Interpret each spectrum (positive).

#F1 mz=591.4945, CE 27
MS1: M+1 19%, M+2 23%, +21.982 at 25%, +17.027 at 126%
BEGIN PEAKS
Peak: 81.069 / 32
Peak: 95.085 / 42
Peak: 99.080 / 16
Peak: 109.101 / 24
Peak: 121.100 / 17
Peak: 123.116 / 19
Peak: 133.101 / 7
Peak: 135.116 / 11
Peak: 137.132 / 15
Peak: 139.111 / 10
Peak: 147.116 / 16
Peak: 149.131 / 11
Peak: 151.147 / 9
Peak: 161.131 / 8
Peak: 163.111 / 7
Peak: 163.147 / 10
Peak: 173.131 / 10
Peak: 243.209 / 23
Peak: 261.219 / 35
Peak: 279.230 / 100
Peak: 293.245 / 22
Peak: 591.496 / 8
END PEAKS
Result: Tentative composition C37H67O5+. Estimated probability 0.80. Retention time: 622 s.
Annotated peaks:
81.069 C6H9+
95.085 C7H11+
99.080 C6H11O+
109.101 C8H13+
121.100 C9H13+
123.116 C9H15+
133.101 C10H13+
135.116 C10H15+
137.132 C10H17+
139.111 C9H15O+
147.116 C11H15+
149.131 C11H17+
151.147 C11H19+
161.131 C12H17+
163.111 C11H15O+
163.147 C12H19+
173.131 C13H17+
243.209 C18H27+
261.219 C18H29O+
279.230 C18H31O2+
293.245 C19H33O2+
591.496 precursor

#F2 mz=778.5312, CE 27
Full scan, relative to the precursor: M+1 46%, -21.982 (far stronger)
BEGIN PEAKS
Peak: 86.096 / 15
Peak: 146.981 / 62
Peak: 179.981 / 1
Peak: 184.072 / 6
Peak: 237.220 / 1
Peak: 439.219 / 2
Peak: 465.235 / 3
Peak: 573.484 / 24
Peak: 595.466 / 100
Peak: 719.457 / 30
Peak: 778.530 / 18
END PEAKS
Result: Tentative composition C42H78NNaO8P+. Likely class: Glycerophospholipids. Estimated probability 0.51. Retention time: 620 s.
Annotated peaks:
86.096 C5H12N+
146.981 C2H5NaO4P+
719.457 C39H69NaO8P+ (C3H9N lost)
778.530 precursor

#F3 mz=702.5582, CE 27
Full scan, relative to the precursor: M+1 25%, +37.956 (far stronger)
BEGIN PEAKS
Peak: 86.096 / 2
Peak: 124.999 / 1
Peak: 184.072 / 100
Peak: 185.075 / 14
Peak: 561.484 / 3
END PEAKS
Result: Probably SM 34:2;O2, C39H77N2O6P, as [M+H]+. The selected precursor is its M+1 isotope peak. Estimated probability 0.81. Retention time: 626 s.

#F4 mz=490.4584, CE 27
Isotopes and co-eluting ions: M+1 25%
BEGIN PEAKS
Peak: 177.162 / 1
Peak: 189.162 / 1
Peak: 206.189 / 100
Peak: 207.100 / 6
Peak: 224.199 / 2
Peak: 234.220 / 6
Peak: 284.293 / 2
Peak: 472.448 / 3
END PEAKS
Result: Tentatively the lipid Cer 32:2;O2 (C32H61NO3, [M+H-H2O]+). This scan alone may not settle the call. Estimated probability 0.60. Retention time: 624 s.
Annotated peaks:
206.189 C14H24N+
234.220 C16H28N+

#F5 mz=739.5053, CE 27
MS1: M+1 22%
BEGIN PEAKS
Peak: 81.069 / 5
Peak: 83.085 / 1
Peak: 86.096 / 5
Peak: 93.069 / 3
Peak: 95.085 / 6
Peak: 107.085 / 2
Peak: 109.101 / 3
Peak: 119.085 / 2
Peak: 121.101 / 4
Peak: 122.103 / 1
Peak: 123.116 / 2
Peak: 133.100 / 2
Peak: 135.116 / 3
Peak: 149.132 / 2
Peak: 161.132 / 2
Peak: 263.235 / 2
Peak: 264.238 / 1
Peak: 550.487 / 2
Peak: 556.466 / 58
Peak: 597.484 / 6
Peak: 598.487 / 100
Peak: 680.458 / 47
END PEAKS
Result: Small ions: 95.085 C7H11+, 86.096 C5H12N+, 81.069 C6H9+. Retention time: 610 s.

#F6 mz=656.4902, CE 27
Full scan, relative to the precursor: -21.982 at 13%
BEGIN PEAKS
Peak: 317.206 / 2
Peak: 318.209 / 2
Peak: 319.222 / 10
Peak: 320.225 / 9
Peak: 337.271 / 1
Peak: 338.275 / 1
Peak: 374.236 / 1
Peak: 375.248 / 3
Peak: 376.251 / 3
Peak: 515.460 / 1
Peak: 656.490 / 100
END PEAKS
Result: Tentative composition C39H68NaO6+. Retention time: 606 s.

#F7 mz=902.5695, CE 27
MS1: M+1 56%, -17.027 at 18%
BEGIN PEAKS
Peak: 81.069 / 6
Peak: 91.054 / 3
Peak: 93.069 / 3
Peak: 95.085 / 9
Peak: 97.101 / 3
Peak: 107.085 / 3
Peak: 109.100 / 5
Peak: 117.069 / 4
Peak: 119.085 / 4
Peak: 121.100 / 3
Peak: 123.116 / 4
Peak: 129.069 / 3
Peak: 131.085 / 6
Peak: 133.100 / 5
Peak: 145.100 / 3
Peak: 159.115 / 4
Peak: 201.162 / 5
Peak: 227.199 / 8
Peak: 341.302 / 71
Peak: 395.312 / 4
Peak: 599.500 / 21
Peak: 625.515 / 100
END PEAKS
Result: Tentatively the lipid PI 38:5 (C47H81O13P, [M+NH4]+). Estimated probability 0.57. Retention time: 607 s.
Annotated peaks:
81.069 C6H9+
95.085 C7H11+
109.100 C8H13+
117.069 C9H9+
119.085 C9H11+
131.085 C10H11+
133.100 C10H13+
201.162 C15H21+
227.199 C14H27O2+
341.302 C21H41O3+
395.312 C24H43O4+
599.500 C39H67O4+

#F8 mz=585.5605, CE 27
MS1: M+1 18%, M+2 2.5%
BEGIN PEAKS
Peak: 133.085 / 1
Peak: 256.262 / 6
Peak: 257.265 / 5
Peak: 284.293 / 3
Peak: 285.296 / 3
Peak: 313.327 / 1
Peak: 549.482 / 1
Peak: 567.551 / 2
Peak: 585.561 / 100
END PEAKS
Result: Tentative composition C36H74NO4+. The selected precursor is its M+1 isotope peak. Retention time: 602 s.

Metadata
Organism or sample type: Helicoverpa armigera
Instrument: Thermo Fusion Tribrid Orbitrap
Sample: medium: artificial diet; material: whole larvae; treatment: artificial diet with rCanPI-7 protease inhibitor; method: positive mode; time: late response (48 h); sample source: Late
Project: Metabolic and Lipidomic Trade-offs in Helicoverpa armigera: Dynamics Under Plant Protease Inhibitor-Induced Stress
